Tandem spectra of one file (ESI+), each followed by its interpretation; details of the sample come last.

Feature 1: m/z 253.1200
strong (>30%): 167.0466 [C5H12O4P+ (C5H10O lost)]
medium (5-30%): 69.0702 [C5H9+] 98.9842 [H4O4P+]
Result: Best ion formula, uncertain: C10H22O5P+. Likely class: Organic phosphoric acids and derivatives. Eluted at 3.3 min.
Chance of each structure for C10H21O5P [M+H]+: CC(C)(CO)COP1(=O)OCC(C)(C)CO1 (in silico) (0.14); CCC(OP1(=O)OCC(C)(C)CO1)C(C)O (0.07); other (0.79)

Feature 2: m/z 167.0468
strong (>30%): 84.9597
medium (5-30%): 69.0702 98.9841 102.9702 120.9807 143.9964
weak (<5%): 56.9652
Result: The ion is C10H8NaO+. Another ion of the same compound would help confirm this. Some main peaks are unassigned, so the spectrum may be mixed. Eluted at 3.3 min.

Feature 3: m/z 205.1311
strong (>30%): 178.1200 [C9H17NNaO+ (HCN lost)] 205.1312 [precursor]
medium (5-30%): 84.9596 113.9635 131.9737
weak (<5%): 82.9070 104.0719 145.1767 163.9018 193.9055
Result: Best ion formula, uncertain: C10H18N2NaO+. Eluted at 3.4 min.

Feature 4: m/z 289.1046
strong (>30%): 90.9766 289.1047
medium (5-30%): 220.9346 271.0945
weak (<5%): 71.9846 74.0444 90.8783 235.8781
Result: Best ion formula, uncertain: C14H18NaO5+. Another ion of the same compound would help confirm this. Some main peaks are unassigned, so the spectrum may be mixed. Eluted at 3.6 min.

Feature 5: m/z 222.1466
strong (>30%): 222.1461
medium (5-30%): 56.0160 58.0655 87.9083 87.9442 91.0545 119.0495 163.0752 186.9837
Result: The ion is C11H21NNaO2+. Another ion of the same compound would help confirm this. Eluted at 3.7 min.

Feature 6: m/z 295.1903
strong (>30%): 239.1277 [C13H19O4+ (C4H8 lost)] 295.1903 [precursor]
medium (5-30%): 57.0703 [C4H9+] 70.0569 90.9764 133.1010 [C10H13+] 135.1167 [C10H15+] 151.0392 [C8H7O3+] 151.1122 [C10H15O+] 161.0958 [C11H13O+] 163.1120 [C11H15O+] 179.1068 [C11H15O2+] 183.0656 [C9H11O4+] 189.0913 193.1220 [C12H17O2+] 207.1016 [C12H15O3+ (C5H12O lost)] 217.1575
Result: Best ion formula, uncertain: C17H27O4+. Eluted at 4.0 min.

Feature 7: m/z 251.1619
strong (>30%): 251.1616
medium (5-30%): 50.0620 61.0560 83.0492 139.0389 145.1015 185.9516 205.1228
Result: Fragments with one fitting formula: 83.0492 C5H7O+. Eluted at 4.1 min.

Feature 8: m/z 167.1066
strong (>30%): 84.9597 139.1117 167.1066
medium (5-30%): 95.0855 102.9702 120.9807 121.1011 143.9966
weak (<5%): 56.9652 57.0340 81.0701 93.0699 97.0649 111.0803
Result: The ion is C10H15O2+. Some main peaks are unassigned, so the spectrum may be mixed. Eluted at 4.2 min.

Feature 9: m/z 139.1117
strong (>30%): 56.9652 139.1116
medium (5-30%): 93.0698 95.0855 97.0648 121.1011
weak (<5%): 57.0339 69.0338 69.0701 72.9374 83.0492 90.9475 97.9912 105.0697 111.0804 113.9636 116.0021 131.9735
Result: The ion is C9H15O+. Eluted at 4.2 min.

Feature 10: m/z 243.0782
strong (>30%): 175.0154 [C6H8O4P+ (C5H8 lost)]
medium (5-30%): 69.0702 [C5H9+] 187.0153 [C7H8O4P+ (C4H8 lost)] 201.0308 [C8H10O4P+ (C3H6 lost)] 243.0779 [precursor]
Result: Likely formula C11H15O4P ([M+H]+, ion C11H16O4P+). Likely class: Organic phosphoric acids and derivatives. Eluted at 4.3 min.
Chance of each structure for C11H15O4P [M+H]+: CC1(C)COP(=O)(Oc2ccccc2)OC1 (0.49); CC1(C)CCOP(=O)(Oc2ccccc2)O1 (0.08); CC1CC(C)OP(=O)(Oc2ccccc2)O1 (0.03); other (0.40)

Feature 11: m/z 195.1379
strong (>30%): 67.0545 [C5H7+] 81.0701 [C6H9+] 93.0699 [C7H9+] 135.0439 135.1168 [C10H15+ (C2H4O2 lost)] 136.0473 195.1383 [precursor]
medium (5-30%): 58.0657 79.0544 [C6H7+] 83.0495 [C5H7O+] 95.0856 [C7H11+] 107.0857 [C8H11+ (C4H8O2 lost)] 133.1010 [C10H13+ (C2H6O2 lost)] 135.0807 [C9H11O+ (C3H8O lost)] 149.1321 [C11H17+ (CH2O2 lost)] 159.1169 [C12H15+ (2 H2O lost)] 177.0920 177.1277 [C12H17O+ (H2O lost)]
Result: The ion is C12H19O2+. Eluted at 4.4 min.
Chance of each structure for C12H18O2 [M+H]+: C=C(C)C1CC=C(C)C(OC(C)=O)C1 (0.04); O=C(O)CC1CC2CC1C1CCCC21 (0.03); O=C1CC2CC3CCCCC3CC2O1 (0.03); other (0.90)

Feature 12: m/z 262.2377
strong (>30%): 214.2163 [C13H28NO+ (CH4O2 lost)] 262.2379 [precursor]
medium (5-30%): 57.0582 74.0601 [C3H8NO+] 88.0754 [C4H10NO+] 122.0816 [C4H12NO3+] 209.2008
Result: [M+H]+ of C14H31NO3; a weak lead is N,N-bis(2-hydroxyethyl)decan-1-amine oxide, CCCCCCCCCC[N+]([O-])(CCO)CCO or something close to it. Eluted at 4.4 min.
Chance of each structure for C14H31NO3 [M+H]+: N,N-bis(2-hydroxyethyl)decan-1-amine oxide, CCCCCCCCCC[N+]([O-])(CCO)CCO (0.62); other (0.38)

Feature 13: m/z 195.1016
strong (>30%): 58.0656 135.0442 [C8H7O2+ (C3H8O lost)] 135.0804 [C9H11O+ (C2H4O2 lost)] 136.0475 149.0960 [C10H13O+ (CH2O2 lost)] 177.0907 [C11H13O2+ (H2O lost)] 195.1013 [precursor]
medium (5-30%): 64.9776 107.0491 [C7H7O+ (C4H8O2 lost)] 107.0855 [C8H11+ (C3H4O3 lost)] 109.0645 [C7H9O+ (C4H6O2 lost)] 117.0695 [C9H9+ (C2H6O3 lost)] 119.0854 [C9H11+ (C2H4O3 lost)] 121.0645 [C8H9O+ (C3H6O2 lost)] 135.1167 140.0469 [C7H8O3+•] 163.0751 [C10H11O2+ (CH4O lost)] 167.1066 [C10H15O2+ (CO lost)]
Result: Likely formula C11H14O3 ([M+H]+, ion C11H15O3+). Eluted at 4.5 min.
Chance of each structure for C11H14O3 [M+H]+: Galiellalactone, CC1C=C2C(=O)OC3CCC(C1)C23O (0.18); Dehydrololiolide, (R)-, CC1(C)CC(=O)CC2(C)OC(=O)C=C12 (0.06); 4a,5-dimethyl-4,5,6,7-tetrahydroisochromene-1,3-dione, CC1CCC=C2C(=O)OC(=O)CC21C (0.04); 8-methyl-2-oxatricyclo[6.3.0.01,5]undecane-3,9-dione, CC12CCC3CC(=O)OC31CCC2=O (0.03); other (0.69)

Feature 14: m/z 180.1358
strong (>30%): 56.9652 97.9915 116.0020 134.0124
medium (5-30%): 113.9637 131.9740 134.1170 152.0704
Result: Unknown. Eluted at 4.6 min.

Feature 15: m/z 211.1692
strong (>30%): 55.0547 [C4H7+] 67.0546 [C5H7+] 69.0702 [C5H9+] 81.0700 [C6H9+] 83.0856 [C6H11+] 93.0699 [C7H9+] 95.0855 [C7H11+] 97.1012 [C7H13+] 109.1012 [C8H13+] 133.1011 [C10H13+ (C3H10O2 lost)] 175.1481 [C13H19+ (2 H2O lost)]
medium (5-30%): 81.0336 [C5H5O+] 91.0542 [C7H7+] 95.0490 [C6H7O+] 97.0652 [C6H9O+] 119.0856 151.1481 [C11H19+ (C2H4O2 lost)] 193.1587 [C13H21O+ (H2O lost)]
Result: Likely the lipid FA 13:1;O (C13H24O3, [M+H-H2O]+). Eluted at 4.7 min.

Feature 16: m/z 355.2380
strong (>30%): 86.0601 [C4H8NO+] 98.0598 [C5H8NO+] 185.1326 [C14H17+] 270.1849 [C18H24NO+ (C4H7NO lost)] 355.2373 [precursor]
medium (5-30%): 98.0965 [C6H12N+] 112.0758 [C6H10NO+] 119.0856 [C9H11+] 124.0755 [C7H10NO+] 138.0910 [C8H12NO+] 143.0852 [C11H11+] 145.1017 [C11H13+] 152.9005 157.1013 [C12H13+] 159.0409 159.1169 [C12H15+] 165.1390 [C10H17N2+] 183.1492 [C10H19N2O+]
Result: Best ion formula, uncertain: C22H31N2O2+. Eluted at 4.8 min.

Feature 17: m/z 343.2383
strong (>30%): 98.0601 [C5H8NO+] 173.1324 [C13H17+] 258.1852 [C17H24NO+ (C4H7NO lost)] 343.2383 [precursor]
medium (5-30%): 70.0653 [C4H8N+] 86.0603 [C4H8NO+] 119.0853 [C9H11+] 145.1012 [C11H13+] 154.1229 [C9H16NO+] 171.1488 [C9H19N2O+]
weak (<5%): 87.0812 [C5H11O+] 152.1217
Result: Best ion formula, uncertain: C21H31N2O2+. This scan alone may not settle the call. Eluted at 4.8 min.

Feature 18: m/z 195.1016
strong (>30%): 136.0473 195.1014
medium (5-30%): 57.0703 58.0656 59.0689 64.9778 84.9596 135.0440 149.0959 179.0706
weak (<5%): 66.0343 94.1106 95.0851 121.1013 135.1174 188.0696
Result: Likely formula C11H14O3 ([M+H]+, ion C11H15O3+). Eluted at 5.0 min.

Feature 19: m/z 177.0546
strong (>30%): 149.0233 [C8H5O3+ (C2H4 lost)]
medium (5-30%): 88.9346 121.1007 156.1101
Result: The ion is C10H9O3+. Eluted at 5.0 min.
Chance of each structure: Monoethyl phthalate, CCOC(=O)c1ccccc1C(=O)O as [M+H-H2O]+ (0.28); 1a-methyl-7aH-oxireno[2,3-b]chromen-7-one, CC12Oc3ccccc3C(=O)C1O2 as [M+H]+ (0.08); other (0.64)

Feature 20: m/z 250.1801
strong (>30%): 194.1174 [C11H16NO2+ (C4H8 lost)] 250.1799 [precursor]
medium (5-30%): 57.0703 [C4H9+] 233.1526 [C15H21O2+ (NH3 lost)]
weak (<5%): 116.9101 135.0814 [C9H11O+] 138.0548 [C7H8NO2+] 177.0906 [C11H13O2+ (C4H11N lost)]
Result: Tentatively 3,5-ditert-butyl-4-hydroxybenzamide, CC(C)(C)c1cc(C(N)=O)cc(C(C)(C)C)c1O (C15H23NO2, [M+H]+). Eluted at 5.0 min.
Chance of each structure for C15H23NO2 [M+H]+: 3,5-ditert-butyl-4-hydroxybenzamide, CC(C)(C)c1cc(C(N)=O)cc(C(C)(C)C)c1O (0.61); 2,3-ditert-butyl-4-hydroxybenzamide, CC(C)(C)c1c(O)ccc(C(N)=O)c1C(C)(C)C (0.04); other (0.35)

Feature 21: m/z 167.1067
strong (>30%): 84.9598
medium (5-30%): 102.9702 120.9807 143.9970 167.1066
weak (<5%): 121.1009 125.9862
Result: Best ion formula, uncertain: C10H15O2+. Some main peaks are unassigned, so the spectrum may be mixed. Eluted at 5.1 min.

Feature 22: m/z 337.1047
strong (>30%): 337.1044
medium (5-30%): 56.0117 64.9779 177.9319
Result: Best ion formula, uncertain: C18H18NaO5+. This scan alone may not settle the call. Eluted at 5.3 min.

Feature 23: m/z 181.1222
strong (>30%): 181.1222 [precursor]
medium (5-30%): 95.0856 [C7H11+ (C4H6O2 lost)] 107.0855 [C8H11+ (C3H6O2 lost)] 111.0804 [C7H11O+ (C4H6O lost)] 116.9719 135.1167 [C10H15+ (CH2O2 lost)] 139.9876 153.1272 [C10H17O+ (CO lost)]
weak (<5%): 57.0704 [C4H9+] 57.9352 81.0700 [C6H9+] 93.0700 [C7H9+ (C4H8O2 lost)] 97.0648 [C6H9O+ (C5H8O lost)] 109.1012 [C8H13+ (C3H4O2 lost)] 119.0855 [C9H11+ (C2H6O2 lost)] 121.1012 [C9H13+ (C2H4O2 lost)] 125.0961 [C8H13O+ (C3H4O lost)] 140.0683
Result: The ion is C11H17O2+. Eluted at 5.3 min.

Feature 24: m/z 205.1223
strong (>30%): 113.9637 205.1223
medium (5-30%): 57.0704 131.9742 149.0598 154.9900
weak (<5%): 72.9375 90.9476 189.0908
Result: Reads as inorganic or metal-containing ion. Eluted at 5.3 min.

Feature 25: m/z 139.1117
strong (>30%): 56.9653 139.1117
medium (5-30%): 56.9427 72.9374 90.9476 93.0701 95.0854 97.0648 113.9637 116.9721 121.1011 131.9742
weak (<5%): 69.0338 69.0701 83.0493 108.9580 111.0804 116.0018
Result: The ion is C9H15O+. Eluted at 5.4 min.

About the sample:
Source given for the study: environmental samples
MS platform: Q Exactive
Method: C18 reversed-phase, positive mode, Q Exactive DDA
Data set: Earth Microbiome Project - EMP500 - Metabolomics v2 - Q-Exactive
Keywords: Earth Microbiome Project, Sequencing, Soil, Sediment, Animal, Water
